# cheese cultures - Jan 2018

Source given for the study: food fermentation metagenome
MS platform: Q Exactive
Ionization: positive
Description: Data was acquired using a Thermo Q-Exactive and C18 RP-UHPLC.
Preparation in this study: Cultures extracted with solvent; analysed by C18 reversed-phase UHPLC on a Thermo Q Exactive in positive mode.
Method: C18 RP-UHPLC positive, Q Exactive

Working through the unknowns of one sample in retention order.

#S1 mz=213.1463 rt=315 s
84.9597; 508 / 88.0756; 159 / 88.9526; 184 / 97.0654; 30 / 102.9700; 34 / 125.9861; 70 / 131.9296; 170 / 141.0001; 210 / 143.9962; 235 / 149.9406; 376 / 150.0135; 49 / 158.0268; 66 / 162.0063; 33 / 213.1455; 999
Not annotated.

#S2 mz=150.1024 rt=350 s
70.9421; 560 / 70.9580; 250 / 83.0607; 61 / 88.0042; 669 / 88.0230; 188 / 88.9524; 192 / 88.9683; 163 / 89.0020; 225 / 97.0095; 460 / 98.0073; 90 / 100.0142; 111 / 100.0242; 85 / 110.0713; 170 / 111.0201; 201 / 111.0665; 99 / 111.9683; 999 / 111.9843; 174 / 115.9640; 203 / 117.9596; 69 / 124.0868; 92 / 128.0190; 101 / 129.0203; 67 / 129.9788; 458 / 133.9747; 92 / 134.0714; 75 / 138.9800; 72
Best ion formula, uncertain: C8H12N3+. This spectrum alone may not be enough to confirm it. Much of the strong signal is not assigned to this ion.

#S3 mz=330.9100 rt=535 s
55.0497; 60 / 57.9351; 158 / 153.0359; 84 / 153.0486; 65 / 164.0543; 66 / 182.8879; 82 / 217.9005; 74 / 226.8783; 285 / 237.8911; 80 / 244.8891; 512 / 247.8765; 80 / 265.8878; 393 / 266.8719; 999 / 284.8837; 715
Reads as inorganic or metal-containing ion. Confidence 0.80.

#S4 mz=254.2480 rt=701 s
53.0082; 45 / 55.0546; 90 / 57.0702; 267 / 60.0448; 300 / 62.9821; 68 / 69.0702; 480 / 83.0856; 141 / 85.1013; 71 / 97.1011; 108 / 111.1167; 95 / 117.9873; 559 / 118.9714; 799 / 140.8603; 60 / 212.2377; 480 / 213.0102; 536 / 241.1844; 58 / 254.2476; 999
The ion is C16H32NO+. Confidence 0.98.
Candidates, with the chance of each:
N-(3-hydroxytetradecan-2-yl)acetamide, CCCCCCCCCCCC(O)C(C)NC(C)=O as [M+H-H2O]+ (24%)
N-[(Z)-tetradec-9-enyl]acetamide, CCCCC=CCCCCCCCCNC(C)=O as [M+H]+ (15%)
something else (61%)
Assigned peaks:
m/z 55.0546 C4H7+ (loss of C12H25NO)
m/z 57.0702 C4H9+ (loss of C12H23NO)
m/z 60.0448 C2H6NO+ (loss of C14H26)
m/z 69.0702 C5H9+ (loss of C11H23NO)
m/z 83.0856 C6H11+ (loss of C10H21NO)
m/z 85.1013 C6H13+ (loss of C10H19NO)
m/z 97.1011 C7H13+ (loss of C9H19NO)
m/z 111.1167 C8H15+ (loss of C8H17NO)
m/z 212.2377 C14H30N+ (loss of C2H2O)
m/z 254.2476 precursor

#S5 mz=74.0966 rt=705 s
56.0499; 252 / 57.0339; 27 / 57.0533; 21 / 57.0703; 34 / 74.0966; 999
Best ion formula, uncertain: C4H12N+. This scan alone may not settle the call.
